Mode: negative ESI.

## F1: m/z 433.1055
strong (>30%): 194.0586 [C10H10O4-•] 329.2124 433.1089 [C22H22ClO7- precursor]
medium (5-30%): 150.0688 [C9H10O2-•] 152.9960 [C4H6ClO4-] 361.2394 389.2704 397.1295 [C22H21O7- (HCl lost)]
weak (<5%): 78.9589
Assignment: C22H22ClO7-; most likely C22H22O7 as [M+Cl]-. No structure assigned. Another ion of the same compound would help confirm this. Confidence 0.80.

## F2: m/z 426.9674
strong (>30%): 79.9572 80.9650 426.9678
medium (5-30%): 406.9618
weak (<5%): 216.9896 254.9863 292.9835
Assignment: Likely inorganic or metal-containing ion. Confidence 0.80.

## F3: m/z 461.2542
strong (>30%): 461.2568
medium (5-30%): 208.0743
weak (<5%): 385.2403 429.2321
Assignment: C26H37O7-; most likely C26H38O7 as [M-H]-. No structure assigned.
